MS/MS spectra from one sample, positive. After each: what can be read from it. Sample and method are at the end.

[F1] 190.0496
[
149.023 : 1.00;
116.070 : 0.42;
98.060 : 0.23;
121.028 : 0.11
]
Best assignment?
Tentative composition C10H8NO3+. Estimated probability 0.86. The spectrum may be mixed. Observed at 0.5 min. CE 40.
Fragment ions: m/z 121.028 C7H5O2+ (loss of C3H3NO); m/z 149.023 C8H5O3+ (loss of C2H3N)

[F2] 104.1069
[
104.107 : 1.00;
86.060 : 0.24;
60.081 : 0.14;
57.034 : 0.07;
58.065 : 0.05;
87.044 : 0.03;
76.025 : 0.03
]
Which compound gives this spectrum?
The ion is C5H14NO+. This scan alone may not settle the call. The spectrum may be mixed. Observed at 0.5 min. CE 40.

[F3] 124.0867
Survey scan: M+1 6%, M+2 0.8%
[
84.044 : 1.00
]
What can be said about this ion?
Tentative composition C6H10N3+. Much of the strong signal is not assigned to this ion. Observed at 0.5 min. CE 40.

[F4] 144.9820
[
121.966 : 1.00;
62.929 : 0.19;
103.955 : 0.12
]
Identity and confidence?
Reads as inorganic or metal-containing ion. Estimated probability 0.80. Observed at 0.5 min. CE 40.

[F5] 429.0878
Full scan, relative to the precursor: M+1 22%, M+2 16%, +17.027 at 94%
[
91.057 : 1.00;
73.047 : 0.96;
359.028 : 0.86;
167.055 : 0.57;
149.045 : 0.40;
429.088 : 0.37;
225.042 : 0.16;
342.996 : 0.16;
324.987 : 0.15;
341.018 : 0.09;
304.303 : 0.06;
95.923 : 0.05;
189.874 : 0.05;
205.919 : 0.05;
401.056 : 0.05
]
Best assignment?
Reads as siloxane background ion. Estimated probability 0.95. Observed at 0.5 min. CE 40.

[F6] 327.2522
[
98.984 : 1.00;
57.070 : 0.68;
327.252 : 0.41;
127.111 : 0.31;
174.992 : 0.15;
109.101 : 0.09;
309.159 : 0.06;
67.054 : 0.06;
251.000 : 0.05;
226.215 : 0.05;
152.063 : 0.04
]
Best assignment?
The ion is C19H35O4+. Possibly formed in the source. The spectrum may be mixed. Observed at 0.5 min. CE 40.

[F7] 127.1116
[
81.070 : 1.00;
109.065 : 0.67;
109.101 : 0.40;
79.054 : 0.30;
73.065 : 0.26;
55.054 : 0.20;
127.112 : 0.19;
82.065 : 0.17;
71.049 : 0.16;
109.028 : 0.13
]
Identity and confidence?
C8H15O+; most likely C8H14O as [M+H]+. No structure assigned. Estimated probability 0.89. The spectrum may be mixed. Observed at 0.5 min. CE 40.
Fragment ions: m/z 55.054 C4H7+ (loss of C4H8O); m/z 71.049 C4H7O+ (loss of C4H8); m/z 73.065 C4H9O+ (loss of C4H6); m/z 79.054 C6H7+ (loss of C2H8O); m/z 81.070 C6H9+ (loss of C2H6O); m/z 109.101 C8H13+ (loss of H2O); m/z 127.112 precursor

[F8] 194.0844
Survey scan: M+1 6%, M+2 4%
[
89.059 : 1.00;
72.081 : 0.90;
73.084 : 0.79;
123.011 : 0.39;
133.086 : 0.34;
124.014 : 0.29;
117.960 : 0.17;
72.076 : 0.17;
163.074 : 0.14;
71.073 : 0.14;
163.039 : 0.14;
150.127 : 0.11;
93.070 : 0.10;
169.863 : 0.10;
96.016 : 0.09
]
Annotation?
Tentative composition C7H16NO3S+. Estimated probability 0.73. Observed at 0.5 min. CE 40.
Fragment ions: m/z 72.081 C4H10N+; m/z 89.059 C4H9O2+; m/z 93.070 C7H9+; m/z 123.011 C3H7O3S+ (loss of C4H9N); m/z 133.086 C6H13O3+ (loss of CH3NS)

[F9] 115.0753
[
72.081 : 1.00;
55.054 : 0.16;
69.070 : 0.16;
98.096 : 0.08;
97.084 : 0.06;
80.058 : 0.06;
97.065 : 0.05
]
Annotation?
C6H11O2+; most likely C6H10O2 as [M+H]+. No structure assigned. The spectrum may be mixed. Observed at 0.5 min. CE 40.

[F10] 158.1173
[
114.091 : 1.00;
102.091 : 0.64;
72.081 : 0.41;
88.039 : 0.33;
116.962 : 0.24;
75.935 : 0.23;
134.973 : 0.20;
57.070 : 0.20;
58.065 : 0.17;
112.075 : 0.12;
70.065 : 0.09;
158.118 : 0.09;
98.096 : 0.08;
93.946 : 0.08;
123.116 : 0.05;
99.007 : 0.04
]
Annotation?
C8H16NO2+; most likely C8H15NO2 as [M+H]+. No structure assigned. Estimated probability 0.70. The spectrum may be mixed. Observed at 0.5 min. CE 40.
Fragment ions: m/z 57.070 C4H9+; m/z 58.065 C3H8N+; m/z 70.065 C4H8N+ (loss of C4H8O2); m/z 72.081 C4H10N+ (loss of C4H6O2); m/z 88.039 C3H6NO2+ (loss of C5H10); m/z 98.096 C6H12N+ (loss of C2H4O2); m/z 102.091 C5H12NO+ (loss of C3H4O); m/z 112.075 C6H10NO+ (loss of C2H6O); m/z 114.091 C6H12NO+ (loss of C2H4O); m/z 158.118 precursor

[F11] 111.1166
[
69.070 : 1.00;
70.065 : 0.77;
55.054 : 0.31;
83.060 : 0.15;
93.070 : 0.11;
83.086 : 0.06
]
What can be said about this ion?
Neutral losses: C3H6 to 69.070, C4H8 to 55.054. By mass alone: 83.086 C6H11+, 69.070 C5H9+, 55.054 C4H7+. The spectrum may be mixed. Observed at 0.4 min. CE 40.

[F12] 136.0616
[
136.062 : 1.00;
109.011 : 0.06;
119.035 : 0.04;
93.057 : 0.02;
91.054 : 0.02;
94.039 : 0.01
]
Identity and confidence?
The ion is C5H6N5+. The spectrum may be mixed. Observed at 0.4 min. CE 40.

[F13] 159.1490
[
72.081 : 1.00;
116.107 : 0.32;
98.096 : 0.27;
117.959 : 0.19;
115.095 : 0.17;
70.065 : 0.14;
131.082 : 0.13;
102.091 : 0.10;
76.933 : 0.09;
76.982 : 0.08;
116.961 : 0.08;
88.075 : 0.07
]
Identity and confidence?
C8H19N2O+; most likely C8H18N2O as [M+H]+. No structure assigned. Estimated probability 0.85. The spectrum may be mixed. Observed at 0.5 min. CE 40.
Fragment ions: m/z 70.065 C4H8N+ (loss of C4H11NO); m/z 72.081 C4H10N+ (loss of C4H9NO); m/z 88.075 C4H10NO+ (loss of C4H9N); m/z 98.096 C6H12N+ (loss of C2H7NO); m/z 102.091 C5H12NO+ (loss of C3H7N); m/z 116.107 C6H14NO+ (loss of C2H5N)

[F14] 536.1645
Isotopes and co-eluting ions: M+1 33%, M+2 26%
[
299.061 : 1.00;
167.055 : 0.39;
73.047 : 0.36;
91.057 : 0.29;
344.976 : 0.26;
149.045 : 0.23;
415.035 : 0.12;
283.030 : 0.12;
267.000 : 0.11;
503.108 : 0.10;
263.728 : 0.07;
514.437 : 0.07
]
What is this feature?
Reads as siloxane background ion. Estimated probability 0.95. Observed at 0.4 min. CE 40.

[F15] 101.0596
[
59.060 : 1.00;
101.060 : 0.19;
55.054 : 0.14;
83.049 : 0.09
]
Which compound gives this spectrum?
The ion is C5H9O2+. This scan alone may not settle the call. Much of the strong signal is not assigned to this ion. The spectrum may be mixed. Observed at 0.5 min. CE 40.

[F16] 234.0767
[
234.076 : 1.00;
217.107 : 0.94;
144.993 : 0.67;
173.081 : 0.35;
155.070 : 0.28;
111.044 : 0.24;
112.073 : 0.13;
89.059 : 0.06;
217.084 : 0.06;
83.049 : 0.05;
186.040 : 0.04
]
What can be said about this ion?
Tentative composition C7H17NNaO4S+. The spectrum may be mixed. Observed at 0.5 min. CE 40.

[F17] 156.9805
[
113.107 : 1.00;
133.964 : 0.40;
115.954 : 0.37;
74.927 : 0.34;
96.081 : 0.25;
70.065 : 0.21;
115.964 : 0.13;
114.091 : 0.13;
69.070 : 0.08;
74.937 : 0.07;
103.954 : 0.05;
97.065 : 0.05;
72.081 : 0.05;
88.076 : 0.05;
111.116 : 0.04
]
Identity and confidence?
No confident match or formula. The spectrum may be mixed. Observed at 0.5 min. CE 40.

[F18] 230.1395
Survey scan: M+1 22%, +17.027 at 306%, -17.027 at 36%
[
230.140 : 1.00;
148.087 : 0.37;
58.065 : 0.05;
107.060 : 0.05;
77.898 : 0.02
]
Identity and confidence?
Tentative composition C12H16N5+. Estimated probability 0.90. Observed at 0.5 min. CE 40.
Fragment ions: m/z 58.065 C3H8N+; m/z 107.060 C6H7N2+; m/z 148.087 C8H10N3+ (loss of C4H6N2); m/z 230.140 precursor

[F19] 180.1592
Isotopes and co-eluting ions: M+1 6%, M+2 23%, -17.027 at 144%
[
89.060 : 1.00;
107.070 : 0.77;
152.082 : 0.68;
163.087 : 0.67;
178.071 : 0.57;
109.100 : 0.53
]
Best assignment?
Tentative composition C8H22NO3+. Estimated probability 0.75. Observed at 0.5 min. CE 40.
Fragment ions: m/z 89.060 C4H9O2+ (loss of C4H13NO); m/z 107.070 C4H11O3+ (loss of C4H11N); m/z 109.100 C8H13+ (loss of H9NO3)

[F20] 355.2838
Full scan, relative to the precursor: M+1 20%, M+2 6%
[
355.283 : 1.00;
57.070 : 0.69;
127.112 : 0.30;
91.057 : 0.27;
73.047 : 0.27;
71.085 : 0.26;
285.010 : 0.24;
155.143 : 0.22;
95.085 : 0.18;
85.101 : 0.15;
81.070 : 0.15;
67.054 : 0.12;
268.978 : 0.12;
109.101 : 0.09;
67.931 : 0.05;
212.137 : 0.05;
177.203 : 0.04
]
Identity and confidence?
Tentative composition C21H39O4+. Estimated probability 0.70. Observed at 0.5 min. CE 40.
Fragment ions: m/z 57.070 C4H9+; m/z 67.054 C5H7+; m/z 71.085 C5H11+; m/z 81.070 C6H9+; m/z 85.101 C6H13+; m/z 95.085 C7H11+; m/z 109.101 C8H13+; m/z 127.112 C8H15O+; m/z 155.143 C10H19O+; m/z 355.283 precursor

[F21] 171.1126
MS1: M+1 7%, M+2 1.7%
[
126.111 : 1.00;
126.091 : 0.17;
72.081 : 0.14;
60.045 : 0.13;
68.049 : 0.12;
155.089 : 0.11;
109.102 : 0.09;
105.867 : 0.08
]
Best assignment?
C8H15N2O2+; most likely C8H14N2O2 as [M+H]+. No structure assigned. Much of the strong signal is not assigned to this ion. Observed at 0.5 min. CE 40.

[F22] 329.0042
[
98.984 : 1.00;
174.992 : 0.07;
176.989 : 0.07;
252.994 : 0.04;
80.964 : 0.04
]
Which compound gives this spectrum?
Candidate ion formulas, none certain: C6H11N4O8P2+ (66% of fragment height). Observed at 0.5 min. CE 40.

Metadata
Instrument: Thermo Q Exactive HF-X Orbitrap
Study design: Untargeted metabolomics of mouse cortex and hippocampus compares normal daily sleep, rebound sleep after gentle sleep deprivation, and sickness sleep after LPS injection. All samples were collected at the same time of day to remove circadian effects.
Run details: run type: pooled QC; method: data-dependent MS/MS, positive mode; material: Brain; chromatography: HILIC; SeQuant ZIC- pHILIC (150 x 2.1mm,5um)
Title: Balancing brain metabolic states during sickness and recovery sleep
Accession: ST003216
